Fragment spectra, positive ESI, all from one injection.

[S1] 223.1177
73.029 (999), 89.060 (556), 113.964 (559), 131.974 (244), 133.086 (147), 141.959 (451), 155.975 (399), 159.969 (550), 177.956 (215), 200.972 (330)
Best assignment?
[M+H]+ of C9H18O6; best candidate, uncertain: 2-[2-[2-(2-hydroxyethoxy)ethoxy]ethoxy]ethyl formate, O=COCCOCCOCCOCCO. Much of the strong signal is not assigned to this ion. Retention 266 s.

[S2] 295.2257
57.070 (414, C4H9+), 67.055 (245, C5H7+), 80.948 (250), 81.070 (295, C6H9+), 161.096 (267, C11H13O+ (C7H18O2 lost)), 179.107 (251, C11H15O2+ (C7H16O lost)), 203.107 (380), 221.117 (842), 277.216 (702, C18H29O2+ (H2O lost)), 295.226 (999, precursor)
What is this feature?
Likely formula C18H30O3 ([M+H]+, ion C18H31O3+). Retention 267 s.

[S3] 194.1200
58.066 (175, C3H8N+ (C8H8O2 lost)), 87.044 (19), 89.060 (156), 107.049 (27, C7H7O+ (C4H9NO lost)), 129.979 (14), 133.086 (40), 135.044 (540, C8H7O2+ (C3H9N lost)), 136.047 (18), 167.070 (14), 194.117 (999, precursor)
Annotation?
Likely formula C11H15NO2 ([M+H]+, ion C11H16NO2+). Retention 267 s.
Candidates for C11H15NO2 [M+H]+, with the chance of each: Butyl 4-aminobenzoate, CCCCOC(=O)c1ccc(N)cc1: 0.20; pentyl pyridine-4-carboxylate, CCCCCOC(=O)c1ccncc1: 0.04; none of these: 0.76

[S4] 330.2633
67.055 (127, C5H7+), 76.040 (999, C2H6NO2+), 80.948 (333), 81.070 (157, C6H9+), 82.945 (138), 89.060 (287), 109.101 (115, C8H13+), 121.101 (117, C9H13+), 277.215 (122, C18H29O2+ (2 H2O + NH3 lost)), 312.253 (372, C18H34NO3+ (H2O lost))
Annotation?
Likely formula C18H35NO4 ([M+H]+, ion C18H36NO4+). Retention 267 s.
Candidates for C18H35NO4 [M+H]+, with the chance of each: 3-hydroxyhexadecanoyl glycine, CCCCCCCCCCCCCC(O)CC(=O)NCC(=O)O: 0.20; none of these: 0.80

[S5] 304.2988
58.066 (164, C3H8N+), 84.960 (30), 90.977 (103), 91.054 (578, C7H7+), 92.058 (19), 101.070 (23), 113.060 (23), 212.237 (233, C14H30N+ (C7H8 lost)), 258.882 (24), 304.299 (999, precursor)
Which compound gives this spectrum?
[M]+ of C21H38N; a weak lead is Benzododecinium, CCCCCCCCCCCC[N+](C)(C)Cc1ccccc1 or something close to it. Likely class: Benzene and substituted derivatives. Retention 268 s.
Candidates for C21H38N [M]+, with the chance of each: Benzododecinium, CCCCCCCCCCCC[N+](C)(C)Cc1ccccc1: 0.69; none of these: 0.31

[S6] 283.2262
57.070 (186, C4H9+), 71.086 (128, C5H11+), 81.070 (134, C6H9+), 85.101 (98, C6H13+ (C11H18O3 lost)), 89.060 (316), 95.085 (130, C7H11+ (C10H20O3 lost)), 125.096 (232, C8H13O+ (C9H18O2 lost)), 133.086 (145), 242.284 (999), 265.216 (229, C17H29O2+ (H2O lost))
What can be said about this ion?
Ion formula C17H31O3+; adduct and structure open. A better scan would help confirm this. Retention 269 s.

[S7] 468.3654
62.051 (18), 80.948 (42), 99.868 (18), 116.087 (20), 173.797 (21), 350.672 (21), 365.302 (318, C21H42NaO3+ (C4H9NO2 lost)), 381.298 (999), 382.301 (77), 468.365 (349, precursor)
Identity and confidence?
Best ion formula, uncertain: C25H51NNaO5+. Retention 269 s.

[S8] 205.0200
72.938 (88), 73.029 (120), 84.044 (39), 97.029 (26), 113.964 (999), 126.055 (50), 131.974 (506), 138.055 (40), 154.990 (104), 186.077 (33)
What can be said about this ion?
Likely inorganic or metal-containing ion. Retention 270 s.

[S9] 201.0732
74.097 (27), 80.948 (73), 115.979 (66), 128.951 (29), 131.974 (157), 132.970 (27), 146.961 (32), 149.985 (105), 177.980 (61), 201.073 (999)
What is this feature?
Likely inorganic or metal-containing ion. Retention 270 s.

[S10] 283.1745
57.070 (175, C4H9+), 71.086 (157, C5H11+), 73.029 (111, C3H5O2+), 81.070 (58, C6H9+), 85.101 (105, C6H13+ (C6H14O7 lost)), 89.060 (645, C4H9O2+ (*CCOCCO)), 133.086 (277, C6H13O3+ (*CCOCCOCCO)), 169.123 (67, C10H17O2+ (C2H10O5 lost)), 239.149 (113, C10H23O6+ (C2H4O lost)), 242.284 (999)
Annotation?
Likely Hexaethylene glycol, OCCOCCOCCOCCOCCOCCO (C12H26O7, [M+H]+). Likely class: Organooxygen compounds. Retention 270 s.
Candidates for C12H26O7 [M+H]+, with the chance of each: Hexaethylene glycol, OCCOCCOCCOCCOCCOCCO: 0.84; none of these: 0.16

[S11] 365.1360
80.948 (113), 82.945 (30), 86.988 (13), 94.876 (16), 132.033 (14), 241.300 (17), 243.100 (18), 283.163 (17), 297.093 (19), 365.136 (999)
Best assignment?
Best ion formula, uncertain: C20H22NaO5+. A better scan would help confirm this. Retention 272 s.

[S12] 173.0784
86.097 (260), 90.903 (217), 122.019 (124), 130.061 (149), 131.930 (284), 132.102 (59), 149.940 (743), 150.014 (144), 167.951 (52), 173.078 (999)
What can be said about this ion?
No annotation. Retention 273 s.

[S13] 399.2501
55.055 (271, C4H7+), 57.070 (734, C4H9+ (*CCCC)), 59.061 (172), 73.029 (983, C3H5O2+), 83.086 (301, C6H11+), 89.060 (999, C4H9O2+), 101.096 (425, C6H13O+ (*CCOCCCC)), 133.086 (458, C6H13O3+), 199.073 (905, C6H16O5P+), 299.161 (335, C12H28O6P+ (*OP(=O)(OCCOCCCC)OCCOCCCC))
Which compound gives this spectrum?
Likely Tri(butoxyethyl)phosphate, CCCCOCCOP(=O)(OCCOCCCC)OCCOCCCC (C18H39O7P, [M+H]+). Likely class: Organic phosphoric acids and derivatives. Retention 273 s.
Candidates for C18H39O7P [M+H]+, with the chance of each: Tri(butoxyethyl)phosphate, CCCCOCCOP(=O)(OCCOCCCC)OCCOCCCC: 0.87; none of these: 0.13

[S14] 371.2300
57.070 (96, C4H9+), 73.029 (252, C3H5O2+), 80.948 (100), 81.070 (104, C6H9+), 83.086 (88, C6H11+), 89.060 (999, C4H9O2+), 95.085 (121, C7H11+), 97.101 (86, C7H13+), 133.086 (560, C6H13O3+), 177.112 (116, C8H17O4+ (C8H18O5 lost))
What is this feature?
[M+H]+ of C16H34O9; probably Octaethylene glycol, OCCOCCOCCOCCOCCOCCOCCOCCO or a near isomer. Retention 274 s.
Candidates for C16H34O9 [M+H]+, with the chance of each: Octaethylene glycol, OCCOCCOCCOCCOCCOCCOCCOCCO: 0.44; none of these: 0.56

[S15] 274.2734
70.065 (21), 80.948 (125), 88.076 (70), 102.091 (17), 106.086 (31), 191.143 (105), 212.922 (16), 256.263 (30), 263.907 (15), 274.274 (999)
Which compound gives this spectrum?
Ion formula C16H36NO2+; adduct and structure open. Retention 275 s.

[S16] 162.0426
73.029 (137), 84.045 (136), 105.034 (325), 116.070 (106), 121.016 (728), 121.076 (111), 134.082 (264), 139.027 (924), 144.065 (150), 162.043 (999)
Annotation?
Likely calcium adduct ion: CaC2H10N4O2+. Retention 275 s.

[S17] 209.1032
80.948 (103), 84.960 (750), 87.044 (138, C4H7O2+ (C5H6N4 lost)), 102.970 (119), 117.959 (95), 120.981 (60), 143.997 (226), 149.059 (74), 150.066 (999, C7H8N3O+ (C2H5NO lost)), 168.077 (284, C7H10N3O2+ (C2H3N lost))
What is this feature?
Best ion formula, uncertain: C9H13N4O2+. Another ion of the same compound would help confirm this. Retention 276 s.

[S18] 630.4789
57.070 (117, C4H9+), 63.962 (51), 71.086 (217, C5H11+), 82.945 (46), 85.101 (111, C6H13+), 89.060 (999, C4H9O2+), 99.091 (50), 133.086 (676, C6H13O3+), 177.112 (215, C8H17O4+), 613.451 (62, C31H65O11+ (NH3 lost))
What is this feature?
[M+NH4]+ of C31H64O11; a weak lead is CCCCCCCCCCCOCCOCCOCCOCCOCCOCCOCCOCCOCCOCCO or something close to it. Likely class: Organooxygen compounds. Retention 277 s.
Candidates for C31H64O11 [M+NH4]+, with the chance of each: CCCCCCCCCCCOCCOCCOCCOCCOCCOCCOCCOCCOCCOCCO: 0.59; none of these: 0.41

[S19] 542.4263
57.070 (211, C4H9+), 71.086 (182, C5H11+), 73.065 (59, C4H9O+), 85.101 (214, C6H13+), 89.060 (999, C4H9O2+), 133.086 (578, C6H13O3+), 177.112 (180, C8H17O4+), 243.232 (83, C15H31O2+), 371.228 (84, C16H35O9+ (C11H25N lost)), 525.403 (65, C27H57O9+ (NH3 lost))
What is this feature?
[M+NH4]+ of C27H56O9; a weak lead is CCCCCCCCCCCOCCOCCOCCOCCOCCOCCOCCOCCO or something close to it. Likely class: Organooxygen compounds. Retention 278 s.
Candidates for C27H56O9 [M+NH4]+, with the chance of each: CCCCCCCCCCCOCCOCCOCCOCCOCCOCCOCCOCCO: 0.61; none of these: 0.39

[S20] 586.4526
57.070 (294, C4H9+), 71.086 (236, C5H11+), 80.948 (81), 85.101 (220, C6H13+), 89.060 (999, C4H9O2+), 133.086 (473, C6H13O3+), 177.112 (196, C8H17O4+), 239.941 (61), 407.248 (68), 517.352 (69)
Best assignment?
[M+NH4]+ of C29H60O10; a weak lead is CCCCCCCCCCCOCCOCCOCCOCCOCCOCCOCCOCCOCCO or something close to it. Likely class: Organooxygen compounds. Retention 279 s.
Candidates for C29H60O10 [M+NH4]+, with the chance of each: CCCCCCCCCCCOCCOCCOCCOCCOCCOCCOCCOCCOCCO: 0.53; none of these: 0.47

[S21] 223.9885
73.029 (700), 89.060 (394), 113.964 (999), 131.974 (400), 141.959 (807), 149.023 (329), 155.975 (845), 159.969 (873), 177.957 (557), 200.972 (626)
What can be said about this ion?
Likely inorganic or metal-containing ion. Retention 279 s.

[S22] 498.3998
57.070 (208, C4H9+), 71.086 (196, C5H11+), 80.948 (74), 85.101 (175, C6H13+), 87.044 (32), 89.060 (999, C4H9O2+), 133.086 (588, C6H13O3+), 177.112 (171, C8H17O4+), 327.201 (119, C14H31O8+ (C11H25N lost)), 481.375 (65, C25H53O8+ (NH3 lost))
Which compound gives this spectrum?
[M+NH4]+ of C25H52O8; a weak lead is CCCCCCCCCCCOCCOCCOCCOCCOCCOCCOCCO or something close to it. Likely class: Organooxygen compounds. Retention 280 s.
Candidates for C25H52O8 [M+NH4]+, with the chance of each: CCCCCCCCCCCOCCOCCOCCOCCOCCOCCOCCO: 0.70; none of these: 0.30

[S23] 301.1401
89.060 (225), 90.063 (10), 133.086 (147), 134.090 (10), 177.112 (42), 184.776 (11), 245.078 (52, C12H14NaO4+ (C4H8 lost)), 283.176 (78), 284.176 (13), 301.140 (999, precursor)
Best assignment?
Best ion formula, uncertain: C16H22NaO4+. A better scan would help confirm this. Retention 280 s.

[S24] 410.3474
57.070 (245, C4H9+), 71.086 (217, C5H11+), 73.065 (40, C4H9O+), 80.948 (67), 85.101 (195, C6H13+), 89.060 (999), 133.086 (594), 177.112 (105), 239.149 (333, C10H23O6+ (C11H25N lost)), 393.322 (164, C21H45O6+ (NH3 lost))
Best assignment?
[M+NH4]+ of C21H44O6; a weak lead is 2-[2-[2-[2-(2-undecoxyethoxy)ethoxy]ethoxy]ethoxy]ethanol, CCCCCCCCCCCOCCOCCOCCOCCOCCO or something close to it. Likely class: Organooxygen compounds. Retention 280 s.
Candidates for C21H44O6 [M+NH4]+, with the chance of each: 2-[2-[2-[2-(2-undecoxyethoxy)ethoxy]ethoxy]ethoxy]ethanol, CCCCCCCCCCCOCCOCCOCCOCCOCCO: 0.57; CC(C)CCCCCCCCOCCOCCOCCOCCOCCO: 0.06; CCCCCCCC(C)CCOCCOCCOCCOCCOCCO: 0.05; CCC(C)CCCCCCCOCCOCCOCCOCCOCCO: 0.05; none of these: 0.27

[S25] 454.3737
57.070 (207, C4H9+), 71.086 (181, C5H11+), 80.948 (67), 85.101 (196, C6H13+), 89.060 (999, C4H9O2+), 133.086 (551, C6H13O3+), 177.112 (186, C8H17O4+), 243.233 (25), 283.174 (196, C12H27O7+ (C11H25N lost)), 437.349 (143, C23H49O7+ (NH3 lost))
What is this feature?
[M+NH4]+ of C23H48O7; a weak lead is CCCCCCCCCCCOCCOCCOCCOCCOCCOCCO or something close to it. Likely class: Organooxygen compounds. Retention 280 s.
Candidates for C23H48O7 [M+NH4]+, with the chance of each: CCCCCCCCCCCOCCOCCOCCOCCOCCOCCO: 0.67; none of these: 0.33

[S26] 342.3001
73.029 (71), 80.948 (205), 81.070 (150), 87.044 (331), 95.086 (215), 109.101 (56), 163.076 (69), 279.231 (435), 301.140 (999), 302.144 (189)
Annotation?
Likely formula C20H36O3 ([M+NH4]+, ion C20H40NO3+). Retention 281 s.

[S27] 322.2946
57.070 (250, C4H9+), 71.086 (225, C5H11+), 80.948 (106), 85.101 (172, C6H13+), 89.060 (999), 133.086 (198), 151.097 (725, C6H15O4+ (C11H25N lost)), 179.106 (108), 305.212 (98), 305.268 (150, C17H37O4+ (NH3 lost))
Identity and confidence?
[M+NH4]+ of C17H36O4; probably 2-[2-(2-undecoxyethoxy)ethoxy]ethanol, CCCCCCCCCCCOCCOCCOCCO or a near isomer. Likely class: Organooxygen compounds. Retention 281 s.
Candidates for C17H36O4 [M+NH4]+, with the chance of each: 2-[2-(2-undecoxyethoxy)ethoxy]ethanol, CCCCCCCCCCCOCCOCCOCCO: 0.72; none of these: 0.28

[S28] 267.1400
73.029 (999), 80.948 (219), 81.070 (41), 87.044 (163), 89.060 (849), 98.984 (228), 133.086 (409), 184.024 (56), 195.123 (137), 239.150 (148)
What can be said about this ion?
Low-mass fragments fit 89.060 C4H9O2+, 87.044 C4H7O2+, 73.029 C3H5O2+. Often a marker: 89.060 (polyethylene glycol unit); isomers are possible. Retention 281 s.

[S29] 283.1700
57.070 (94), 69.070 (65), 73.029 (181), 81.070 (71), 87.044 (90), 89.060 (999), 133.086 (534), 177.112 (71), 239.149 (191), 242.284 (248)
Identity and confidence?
Low-mass fragments fit 89.060 C4H9O2+, 87.044 C4H7O2+, 81.070 C6H9+, 73.029 C3H5O2+, 69.070 C5H9+, 57.070 C4H9+. Often a marker: 89.060 (polyethylene glycol unit); isomers are possible. Retention 282 s.

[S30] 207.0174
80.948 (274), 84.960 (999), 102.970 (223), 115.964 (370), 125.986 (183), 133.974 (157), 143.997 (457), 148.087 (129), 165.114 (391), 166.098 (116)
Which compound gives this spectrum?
Likely inorganic or metal-containing ion. A better scan would help confirm this. Retention 282 s.

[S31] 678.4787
57.070 (149, C4H9+), 71.086 (300, C5H11+), 85.101 (204, C6H13+), 87.044 (207, C4H7O2+), 89.060 (999, C4H9O2+), 121.065 (128, C8H9O+), 133.086 (663, C6H13O3+), 177.112 (195, C8H17O4+), 247.205 (236, C17H27O+), 291.232 (301, C19H31O2+)
What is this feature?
[M+NH4]+ of C35H64O11; a weak lead is CC(C)CCCCCCc1ccc(OCCOCCOCCOCCOCCOCCOCCOCCOCCOCCO)cc1 or something close to it. Likely class: Phenol ethers. Retention 283 s.
Candidates for C35H64O11 [M+NH4]+, with the chance of each: CCCCCCCCCc1ccc(OCCOCCOCCOCCOCCOCCOCCOCCOCCOCCO)cc1: 0.29; CCCCCCC(C)(C)c1ccc(OCCOCCOCCOCCOCCOCCOCCOCCOCCOCCO)cc1: 0.14; CC(C)C(C)CC(C)(C)c1ccc(OCCOCCOCCOCCOCCOCCOCCOCCOCCOCCO)cc1: 0.06; CC(C)CCCCCCc1ccc(OCCOCCOCCOCCOCCOCCOCCOCCOCCOCCO)cc1: 0.03; none of these: 0.48

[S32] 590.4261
57.070 (201, C4H9+), 71.086 (404, C5H11+), 85.101 (224, C6H13+), 89.060 (999), 121.065 (207, C8H9O+), 133.086 (676), 165.091 (169, C10H13O2+), 177.112 (172), 247.205 (226, C17H27O+), 291.231 (308, C19H31O2+)
Which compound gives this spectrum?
[M+NH4]+ of C31H56O9; a weak lead is CCCCCCCCCc1ccc(OCCOCCOCCOCCOCCOCCOCCOCCO)cc1 or something close to it. Likely class: Phenol ethers. Retention 285 s.
Candidates for C31H56O9 [M+NH4]+, with the chance of each: CCCCCCCCCc1ccc(OCCOCCOCCOCCOCCOCCOCCOCCO)cc1: 0.30; CCCCCCC(C)(C)c1ccc(OCCOCCOCCOCCOCCOCCOCCOCCO)cc1: 0.20; none of these: 0.50

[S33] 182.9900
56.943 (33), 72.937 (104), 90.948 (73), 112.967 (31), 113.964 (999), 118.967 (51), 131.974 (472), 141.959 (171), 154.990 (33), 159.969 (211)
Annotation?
Likely inorganic or metal-containing ion. Retention 285 s.

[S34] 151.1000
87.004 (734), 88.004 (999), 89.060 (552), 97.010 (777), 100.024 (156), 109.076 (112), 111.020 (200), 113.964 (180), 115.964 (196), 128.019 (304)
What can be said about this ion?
Unassigned. Retention 285 s.

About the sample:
Source given for the study: environmental samples
Mass spectrometer: Q Exactive
Preparation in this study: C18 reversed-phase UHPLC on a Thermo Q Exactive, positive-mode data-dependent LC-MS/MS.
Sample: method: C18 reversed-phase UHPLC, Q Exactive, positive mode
Dataset: EMP 500 Metabolomics
